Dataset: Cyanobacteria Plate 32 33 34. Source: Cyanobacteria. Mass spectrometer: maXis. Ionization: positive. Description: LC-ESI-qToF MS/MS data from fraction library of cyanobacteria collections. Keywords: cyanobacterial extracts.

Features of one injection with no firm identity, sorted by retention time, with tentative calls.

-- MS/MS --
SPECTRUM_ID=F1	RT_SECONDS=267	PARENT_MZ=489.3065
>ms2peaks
375.235/17 [C19H35O7+ (loss of C6H10O2)];
343.211/10 [C18H31O6+ (loss of C7H14O3)];
262.172/11;
261.169/55 [C13H25O5+];
243.158/15 [C13H23O4+];
229.143/31 [C12H21O4+];
147.102/91 [C7H15O3+];
130.094/9;
129.091/100 [C7H13O2+];
115.076/86 [C6H11O2+]
Call: Likely formula C25H44O9 ([M+H]+, ion C25H45O9+). Estimated probability 0.73.

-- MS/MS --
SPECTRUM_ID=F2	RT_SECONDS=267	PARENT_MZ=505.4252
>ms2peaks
505.426/100 [precursor];
489.306/11;
375.237/17;
343.213/4;
261.169/15;
243.158/7 [C13H23O4+];
229.143/5 [C12H21O4+];
147.102/10 [C7H15O3+];
129.091/12 [C7H13O2+];
115.075/18 [C6H11O2+]
Call: Ion formula probably C32H57O4+. This scan alone may not settle the call. Estimated probability 0.73.

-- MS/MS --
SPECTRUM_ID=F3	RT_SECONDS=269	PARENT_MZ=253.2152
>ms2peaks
235.206/89 [C16H27O+ (loss of H2O)];
218.198/21;
217.194/100 [C16H25+ (loss of 2 H2O)];
193.193/32;
179.142/20 [C12H19O+ (loss of C4H10O)];
161.133/24;
147.116/35;
133.100/27;
119.085/18 [C9H11+ (loss of C7H18O2)];
109.101/23 [C8H13+ (loss of C8H16O2)]
Call: Likely formula C16H28O2 ([M+H]+, ion C16H29O2+). Estimated probability 0.75.
Possible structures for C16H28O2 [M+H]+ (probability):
  5-[(Z)-dodec-5-enyl]oxolan-2-one, CCCCCCC=CCCCCC1CCC(=O)O1 (0.27)
  6-[(Z)-undec-4-enyl]oxan-2-one, CCCCCCC=CCCCC1CCCC(=O)O1 (0.04)
  none of these (0.69)

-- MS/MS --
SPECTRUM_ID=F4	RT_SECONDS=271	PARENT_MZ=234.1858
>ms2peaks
234.186/100 [precursor];
217.196/2;
178.123/9 [C11H16NO+ (loss of C4H8)];
122.059/5;
106.037/4;
105.034/36 [C7H5O+ (loss of C8H19N)];
104.049/4 [C7H6N+ (loss of C8H18O)]
Call: [M+H]+ of C15H23NO; best candidate, uncertain: N,N-dibutylbenzamide, CCCCN(CCCC)C(=O)c1ccccc1. Estimated probability 0.50.
Possible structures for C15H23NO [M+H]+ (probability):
  N,N-dibutylbenzamide, CCCCN(CCCC)C(=O)c1ccccc1 (0.50)
  none of these (0.50)

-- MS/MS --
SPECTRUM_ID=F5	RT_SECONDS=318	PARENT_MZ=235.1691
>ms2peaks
235.169/100 [precursor];
179.106/23 [C11H15O2+ (loss of C4H8)];
177.097/4
Call: [M+H]+ of C15H22O2; best candidate, uncertain: 3,5-Ditert-butyl-4-hydroxybenzaldehyde, CC(C)(C)c1cc(C=O)cc(C(C)(C)C)c1O. This scan alone may not settle the call. Estimated probability 0.68.
Possible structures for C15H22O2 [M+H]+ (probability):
  3,5-Ditert-butyl-4-hydroxybenzaldehyde, CC(C)(C)c1cc(C=O)cc(C(C)(C)C)c1O (0.68)
  3,5-Di-tert-butylsalicylaldehyde, CC(C)(C)c1cc(C=O)c(O)c(C(C)(C)C)c1 (0.17)
  none of these (0.15)

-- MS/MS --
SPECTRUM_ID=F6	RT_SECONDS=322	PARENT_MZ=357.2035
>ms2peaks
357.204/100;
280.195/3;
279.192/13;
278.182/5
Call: Ion formula probably C20H30NaO4+. This scan alone may not settle the call.

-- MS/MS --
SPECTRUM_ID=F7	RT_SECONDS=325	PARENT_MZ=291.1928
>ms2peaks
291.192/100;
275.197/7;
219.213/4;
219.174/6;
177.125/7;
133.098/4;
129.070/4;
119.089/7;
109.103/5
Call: Ion formula probably C16H28NaO3+.

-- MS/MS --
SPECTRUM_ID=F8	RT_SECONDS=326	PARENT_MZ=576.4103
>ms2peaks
576.410/100 [precursor];
560.384/17;
559.382/71 [C30H55O9+ (loss of NH3)];
447.260/20 [C22H39O9+ from *c1ccc(OCCOCCOCCOCCOCCOCCOCCOCCO)cc1];
291.193/6 [C18H27O3+];
277.217/9 [C18H29O2+ from *CCOCCOc1ccc(C(C)(C)CC(C)(C)C)cc1];
233.189/25 [C16H25O+ from *CCOc1ccc(C(C)(C)CC(C)(C)C)cc1];
147.077/7;
133.086/14 [C6H13O3+ from *CCOCCOCCO];
121.064/11 [C8H9O+]
Call: [M+NH4]+ of C30H54O9, probably Anapoe-X-114, CC(C)(C)CC(C)(C)c1ccc(OCCOCCOCCOCCOCCOCCOCCOCCO)cc1. Estimated probability 0.73.
Possible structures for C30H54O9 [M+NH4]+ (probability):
  Anapoe-X-114, CC(C)(C)CC(C)(C)c1ccc(OCCOCCOCCOCCOCCOCCOCCOCCO)cc1 (0.73)
  CCCCCCCCc1ccc(OCCOCCOCCOCCOCCOCCOCCOCCO)cc1 (0.04)
  none of these (0.23)

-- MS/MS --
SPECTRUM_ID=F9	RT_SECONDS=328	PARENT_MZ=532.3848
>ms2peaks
532.385/100 [precursor];
516.361/28;
515.357/90 [C28H51O8+ (loss of NH3)];
403.233/23 [C20H35O8+ from *c1ccc(OCCOCCOCCOCCOCCOCCOCCO)cc1];
277.215/11 [C18H29O2+ from *CCOCCOc1ccc(C(C)(C)CC(C)(C)C)cc1];
233.190/17 [C16H25O+ from *CCOc1ccc(C(C)(C)CC(C)(C)C)cc1];
221.136/9;
177.114/9;
165.090/9 [C10H13O2+];
121.064/14 [C8H9O+]
Call: [M+NH4]+ of C28H50O8, probably CC(C)(C)CC(C)(C)c1ccc(OCCOCCOCCOCCOCCOCCOCCO)cc1. Class: Benzene and substituted derivatives. Estimated probability 0.75.
Possible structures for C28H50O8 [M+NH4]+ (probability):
  CC(C)(C)CC(C)(C)c1ccc(OCCOCCOCCOCCOCCOCCOCCO)cc1 (0.75)
  CCCCCC(C)(C)c1ccc(OCCOCCOCCOCCOCCOCCOCCO)cc1 (0.04)
  none of these (0.21)

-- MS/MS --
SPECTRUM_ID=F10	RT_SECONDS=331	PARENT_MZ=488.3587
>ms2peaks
488.357/52 [precursor];
472.335/32;
471.332/100 [C26H47O7+ (loss of NH3)];
360.209/14;
359.207/56 [C18H31O7+ from *c1ccc(OCCOCCOCCOCCOCCOCCO)cc1];
277.216/11;
233.190/15 [C16H25O+ from *CCOc1ccc(C(C)(C)CC(C)(C)C)cc1];
165.091/12 [C10H13O2+];
133.085/10;
121.064/18 [C8H9O+]
Call: [M+NH4]+ of C26H46O7, probably CC(C)(C)CC(C)(C)c1ccc(OCCOCCOCCOCCOCCOCCO)cc1. Class: Benzene and substituted derivatives. Estimated probability 0.75.
Possible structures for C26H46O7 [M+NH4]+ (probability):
  CC(C)(C)CC(C)(C)c1ccc(OCCOCCOCCOCCOCCOCCO)cc1 (0.75)
  none of these (0.25)

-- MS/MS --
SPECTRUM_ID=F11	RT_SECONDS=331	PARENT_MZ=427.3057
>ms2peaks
427.305/27 [precursor];
316.184/18;
315.180/100 [C16H27O6+ from *c1ccc(OCCOCCOCCOCCOCCO)cc1];
277.216/16 [C18H29O2+ from *CCOCCOc1ccc(C(C)(C)CC(C)(C)C)cc1];
233.189/13 [C16H25O+ from *CCOc1ccc(C(C)(C)CC(C)(C)C)cc1];
209.119/15 [C12H17O3+];
177.112/10;
165.090/20 [C10H13O2+];
133.085/13;
121.065/16 [C8H9O+]
Call: [M+H]+ of C24H42O6, probably CC(C)(C)CC(C)(C)c1ccc(OCCOCCOCCOCCOCCO)cc1. Estimated probability 0.72.
Possible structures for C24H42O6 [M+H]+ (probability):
  CC(C)(C)CC(C)(C)c1ccc(OCCOCCOCCOCCOCCO)cc1 (0.72)
  none of these (0.28)

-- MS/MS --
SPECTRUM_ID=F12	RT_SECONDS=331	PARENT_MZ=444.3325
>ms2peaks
444.332/18 [precursor];
428.308/21;
427.305/88 [C24H43O6+ (loss of NH3)];
316.183/14;
315.181/100 [C16H27O6+ from *c1ccc(OCCOCCOCCOCCOCCO)cc1];
277.216/8;
233.190/9 [C16H25O+ from *CCOc1ccc(C(C)(C)CC(C)(C)C)cc1];
165.091/9 [C10H13O2+];
133.086/7;
121.065/14 [C8H9O+]
Call: [M+NH4]+ of C24H42O6, probably CC(C)(C)CC(C)(C)c1ccc(OCCOCCOCCOCCOCCO)cc1. Estimated probability 0.75.
Possible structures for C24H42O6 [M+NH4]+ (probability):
  CC(C)(C)CC(C)(C)c1ccc(OCCOCCOCCOCCOCCO)cc1 (0.75)
  CCCCCC(C)(C)c1ccc(OCCOCCOCCOCCOCCO)cc1 (0.05)
  none of these (0.20)

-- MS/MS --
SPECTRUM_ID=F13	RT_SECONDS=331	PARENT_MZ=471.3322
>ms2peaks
471.329/92 [precursor];
360.209/27;
359.206/100 [C18H31O7+ (loss of C8H16)];
321.242/22 [C20H33O3+ (loss of C6H14O4)];
277.215/36 [C18H29O2+ (loss of C8H18O5)];
233.190/26 [C16H25O+];
177.112/36;
165.090/40 [C10H13O2+];
133.086/23;
121.064/26 [C8H9O+]
Call: [M+H]+ of C26H46O7; best candidate, uncertain: CC(C)(C)CC(C)(C)c1ccc(OCCOCCOCCOCCOCCOCCO)cc1. Class: Benzene and substituted derivatives. Estimated probability 0.58.
Possible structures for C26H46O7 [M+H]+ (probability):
  CC(C)(C)CC(C)(C)c1ccc(OCCOCCOCCOCCOCCOCCO)cc1 (0.58)
  none of these (0.42)

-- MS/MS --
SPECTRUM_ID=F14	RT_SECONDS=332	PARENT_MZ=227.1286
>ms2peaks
207.112/9;
166.094/9;
165.092/31 [C10H13O2+ (loss of C2H6O2)];
147.080/6 [C10H11O+ (loss of C2H8O3)];
122.069/8;
121.065/100 [C8H9O+ (loss of C4H10O3)];
103.054/24 [C8H7+ (loss of C4H12O4)];
95.048/6;
94.072/6;
93.070/8 [C7H9+ (loss of C5H10O4)]
Call: [M+H]+ of C12H18O4; best candidate, uncertain: 2-[2-(2-phenoxyethoxy)ethoxy]ethanol, OCCOCCOCCOc1ccccc1. Estimated probability 0.51.
Possible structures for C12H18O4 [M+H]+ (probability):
  2-[2-(2-phenoxyethoxy)ethoxy]ethanol, OCCOCCOCCOc1ccccc1 (0.51)
  none of these (0.49)

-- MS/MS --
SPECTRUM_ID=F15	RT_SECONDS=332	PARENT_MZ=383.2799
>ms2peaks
383.279/5 [precursor];
272.157/12;
271.155/100 [C14H23O5+ (loss of C8H16)];
233.189/5 [C16H25O+ (loss of C6H14O4)];
209.117/9 [C12H17O3+ (loss of C10H22O2)];
177.112/6;
165.091/18 [C10H13O2+];
121.065/12 [C8H9O+]
Call: [M+H]+ of C22H38O5; best candidate, uncertain: Triton X-45(n=4), CC(C)(C)CC(C)(C)c1ccc(OCCOCCOCCOCCO)cc1. Estimated probability 0.70.
Possible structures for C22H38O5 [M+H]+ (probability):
  Triton X-45(n=4), CC(C)(C)CC(C)(C)c1ccc(OCCOCCOCCOCCO)cc1 (0.70)
  CCCCCC(C)(C)c1ccc(OCCOCCOCCOCCO)cc1 (0.04)
  none of these (0.26)

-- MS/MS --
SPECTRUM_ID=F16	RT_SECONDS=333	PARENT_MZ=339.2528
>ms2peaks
228.131/12;
227.128/100 [C12H19O4+ (loss of C8H16)];
209.117/8 [C12H17O3+ (loss of C8H18O)];
166.095/5;
165.091/51 [C10H13O2+ (loss of C10H22O2)];
139.075/5 [C8H11O2+];
133.087/11;
121.065/42 [C8H9O+]
Call: [M+H]+ of C20H34O4; best candidate, uncertain: CC(C)(C)CC(C)(C)c1ccc(OCCOCCOCCO)cc1. Estimated probability 0.67.
Possible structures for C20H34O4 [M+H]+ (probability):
  CC(C)(C)CC(C)(C)c1ccc(OCCOCCOCCO)cc1 (0.67)
  CCCCCC(C)(C)c1ccc(OCCOCCOCCO)cc1 (0.03)
  none of these (0.30)

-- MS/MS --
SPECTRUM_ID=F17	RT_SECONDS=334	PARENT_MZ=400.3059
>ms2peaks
384.283/6;
383.280/27 [C22H39O5+ (loss of NH3)];
272.157/11;
271.155/100 [C14H23O5+ (loss of C8H19N)];
233.190/4;
227.128/12 [C12H19O4+ (loss of C10H23NO)];
209.116/4 [C12H17O3+ (loss of C10H25NO2)];
165.090/10 [C10H13O2+];
121.065/21 [C8H9O+]
Call: [M+NH4]+ of C22H38O5; best candidate, uncertain: Triton X-45(n=4), CC(C)(C)CC(C)(C)c1ccc(OCCOCCOCCOCCO)cc1. Estimated probability 0.67.
Possible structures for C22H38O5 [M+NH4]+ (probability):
  Triton X-45(n=4), CC(C)(C)CC(C)(C)c1ccc(OCCOCCOCCOCCO)cc1 (0.67)
  CCCCCC(C)(C)c1ccc(OCCOCCOCCOCCO)cc1 (0.03)
  none of these (0.30)

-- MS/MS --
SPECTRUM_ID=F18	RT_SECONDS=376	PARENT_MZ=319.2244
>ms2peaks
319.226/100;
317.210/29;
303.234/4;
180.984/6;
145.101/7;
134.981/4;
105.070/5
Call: Likely formula C18H32O3 ([M+Na]+, ion C18H32NaO3+).

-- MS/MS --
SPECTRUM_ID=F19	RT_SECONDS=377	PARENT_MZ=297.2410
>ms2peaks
280.235/16;
279.233/100 [C18H31O2+ (loss of H2O)];
277.219/23;
261.223/15;
223.167/18;
167.142/12 [C11H19O+ (loss of C7H14O2)];
133.101/15 [C10H13+ (loss of C8H20O3)];
123.116/16 [C9H15+ (loss of C9H18O3)];
109.101/41 [C8H13+ (loss of C10H20O3)];
107.085/17 [C8H11+ (loss of C10H22O3)]
Call: Ion formula probably C18H33O3+. Estimated probability 0.82.

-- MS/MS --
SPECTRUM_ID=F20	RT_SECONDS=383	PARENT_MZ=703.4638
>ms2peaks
703.462/100 [precursor];
456.304/11 [C23H42N3O6+];
325.212/9 [C17H29N2O4+];
297.218/9 [C16H29N2O3+];
238.179/10 [C14H24NO2+];
228.159/18 [C12H22NO3+];
212.128/12 [C11H18NO3+];
194.117/12 [C11H16NO2+];
184.130/9;
166.121/8 [C8H14N4+•]
Call: Likely veraguamide D, C#CCCCC1OC(=O)C(C(C)CC)N(C)C(=O)C2CCCN2C(=O)C(C(C)CC)OC(=O)C(C(C)C)N(C)C(=O)C(C(C)C)N=C(O)C1C or a close isomer (C38H62N4O8, [M+H]+). Estimated probability 0.84.

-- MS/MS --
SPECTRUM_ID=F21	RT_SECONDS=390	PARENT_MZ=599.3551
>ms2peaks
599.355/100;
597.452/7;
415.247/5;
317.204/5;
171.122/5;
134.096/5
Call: Composition C33H52NaO8+; not identified further. Another ion of the same compound would help confirm this.

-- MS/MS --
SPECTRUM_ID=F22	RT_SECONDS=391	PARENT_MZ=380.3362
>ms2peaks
363.316/5;
196.127/12;
195.123/100 [C8H19O5+ (loss of C12H27N)];
151.097/8 [C6H15O4+];
133.085/12
Call: [M+NH4]+ of C20H42O5; a weak lead is 3,6,9,12-Tetraoxatetracosan-1-ol, CCCCCCCCCCCCOCCOCCOCCOCCO or something close to it. Class: Organooxygen compounds. Estimated probability 0.54.
Possible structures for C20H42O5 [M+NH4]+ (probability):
  3,6,9,12-Tetraoxatetracosan-1-ol, CCCCCCCCCCCCOCCOCCOCCOCCO (0.54)
  2-[2-[2-[2-(5-methylundecoxy)ethoxy]ethoxy]ethoxy]ethanol, CCCCCCC(C)CCCCOCCOCCOCCOCCO (0.06)
  2-[2-[2-[2-(3-methylundecoxy)ethoxy]ethoxy]ethoxy]ethanol, CCCCCCCCC(C)CCOCCOCCOCCOCCO (0.05)
  2-[2-[2-[2-(10-methylundecoxy)ethoxy]ethoxy]ethoxy]ethanol, CC(C)CCCCCCCCCOCCOCCOCCOCCO (0.04)
  none of these (0.31)

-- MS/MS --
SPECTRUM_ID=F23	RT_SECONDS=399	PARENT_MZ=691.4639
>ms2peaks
691.463/100 [precursor];
438.297/14 [C23H40N3O5+];
367.256/13;
325.212/12 [C17H29N2O4+];
297.217/23 [C16H29N2O3+];
228.156/12;
226.180/17 [C13H24NO2+];
212.129/25 [C11H18NO3+];
194.118/17 [C11H16NO2+];
184.133/9 [C10H18NO2+]
Call: Likely formula C37H62N4O8 ([M+H]+, ion C37H63N4O8+). Estimated probability 0.82.
Possible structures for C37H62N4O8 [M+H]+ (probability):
  Veraguamide G, C=CCCCC1OC(=O)C(C(C)C)N(C)C(=O)C2CCCN2C(=O)C(C(C)CC)OC(=O)C(C(C)C)N(C)C(=O)C(C(C)C)N=C(O)C1C (0.44)
  C=CCCCCC1OC(=O)C(C(C)C)N(C)C(=O)C2CCCN2C(=O)C(C(C)CC)OC(=O)C(C(C)C)NC(=O)C(C(C)C)NC(=O)C1C (in silico) (0.03)
  none of these (0.53)

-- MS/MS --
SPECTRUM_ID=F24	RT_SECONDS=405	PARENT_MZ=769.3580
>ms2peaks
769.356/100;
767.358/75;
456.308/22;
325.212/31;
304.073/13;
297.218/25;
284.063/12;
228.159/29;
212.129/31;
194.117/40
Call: No annotation.

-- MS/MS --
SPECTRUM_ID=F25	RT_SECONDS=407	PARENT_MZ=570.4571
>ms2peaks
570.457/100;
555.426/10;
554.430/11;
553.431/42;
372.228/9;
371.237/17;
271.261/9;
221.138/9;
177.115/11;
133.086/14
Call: Precursor loses NH3 to 553.431. Low-mass fragments fit 133.086 C6H13O3+. Often a marker: 133.086 (polyethylene glycol unit); isomers are possible.

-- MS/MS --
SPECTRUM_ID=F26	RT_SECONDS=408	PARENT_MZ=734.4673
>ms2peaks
734.465/47 [precursor];
718.439/47 [C36H64NO13+ (loss of CH4)];
717.440/100 [C37H65O13+ (loss of NH3)];
603.371/82 [C31H55O11+ (loss of C6H13NO2)];
489.305/69 [C25H45O9+];
457.277/46 [C24H41O8+];
375.234/35;
261.172/32 [C16H23NO2+•];
129.091/78 [C7H13O2+];
115.076/90 [C6H11O2+]
Call: Ion formula probably C37H68NO13+. Estimated probability 0.51.

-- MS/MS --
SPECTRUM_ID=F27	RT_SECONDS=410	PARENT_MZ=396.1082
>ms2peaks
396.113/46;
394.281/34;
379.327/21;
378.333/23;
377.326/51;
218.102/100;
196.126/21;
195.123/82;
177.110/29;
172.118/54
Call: Ion formula probably C17H27NNaO2S3+. This scan alone may not settle the call.

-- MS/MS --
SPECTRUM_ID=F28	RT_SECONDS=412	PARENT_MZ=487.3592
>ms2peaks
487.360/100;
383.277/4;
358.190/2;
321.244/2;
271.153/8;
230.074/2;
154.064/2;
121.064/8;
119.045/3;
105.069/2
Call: Ion formula probably C25H52NaO7+. Another ion of the same compound would help confirm this.

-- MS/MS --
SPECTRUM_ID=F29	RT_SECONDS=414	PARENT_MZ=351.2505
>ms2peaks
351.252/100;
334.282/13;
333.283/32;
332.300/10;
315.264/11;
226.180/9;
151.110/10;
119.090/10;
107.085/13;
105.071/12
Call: Composition C19H36NaO4+; not identified further. Another ion of the same compound would help confirm this.

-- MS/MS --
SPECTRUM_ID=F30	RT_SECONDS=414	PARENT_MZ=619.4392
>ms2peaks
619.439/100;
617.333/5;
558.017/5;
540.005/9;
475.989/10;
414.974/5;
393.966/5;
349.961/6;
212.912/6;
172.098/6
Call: Ion formula probably C31H64NaO10+. Another ion of the same compound would help confirm this.

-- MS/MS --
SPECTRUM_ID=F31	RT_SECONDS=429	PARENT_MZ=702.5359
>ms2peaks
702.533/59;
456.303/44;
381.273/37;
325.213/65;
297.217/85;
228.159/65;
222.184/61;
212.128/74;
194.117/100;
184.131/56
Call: No annotation.

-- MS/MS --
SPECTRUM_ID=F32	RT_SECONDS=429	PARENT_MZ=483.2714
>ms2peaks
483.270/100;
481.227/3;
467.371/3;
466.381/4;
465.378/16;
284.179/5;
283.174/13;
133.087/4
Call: Composition C27H40NaO6+; not identified further. Another ion of the same compound would help confirm this.

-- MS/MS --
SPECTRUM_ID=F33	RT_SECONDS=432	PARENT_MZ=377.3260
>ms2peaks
377.323/5 [precursor];
196.126/7;
195.123/100 [C8H19O5+ (loss of C13H26)];
177.112/8;
151.097/9 [C6H15O4+];
133.085/20
Call: [M+H]+ of C21H44O5; a weak lead is 2-[2-[2-(2-tridecoxyethoxy)ethoxy]ethoxy]ethanol, CCCCCCCCCCCCCOCCOCCOCCOCCO or something close to it. Class: Organooxygen compounds. Estimated probability 0.57.
Possible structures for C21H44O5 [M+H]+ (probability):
  2-[2-[2-(2-tridecoxyethoxy)ethoxy]ethoxy]ethanol, CCCCCCCCCCCCCOCCOCCOCCOCCO (0.57)
  none of these (0.43)

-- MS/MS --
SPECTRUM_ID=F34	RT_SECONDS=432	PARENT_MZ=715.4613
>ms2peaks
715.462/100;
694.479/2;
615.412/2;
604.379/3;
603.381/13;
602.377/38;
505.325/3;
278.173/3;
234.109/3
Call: Likely formula C37H64N4O8 ([M+Na]+, ion C37H64N4NaO8+). Estimated probability 0.81.
Possible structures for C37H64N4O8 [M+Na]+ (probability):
  Veraguamide I, (rel)-, CCCCCC1OC(=O)C(C(C)C)N(C)C(=O)C2CCCN2C(=O)C(C(C)CC)OC(=O)C(C(C)C)N(C)C(=O)C(C(C)C)N=C(O)C1C (0.48)
  CCCCCCC1OC(=O)C(C(C)C)N(C)C(=O)C2CCCN2C(=O)C(C(C)C)OC(=O)C(C(C)C)N(C)C(=O)C(C(C)C)NC(=O)C1C (in silico) (0.04)
  none of these (0.48)
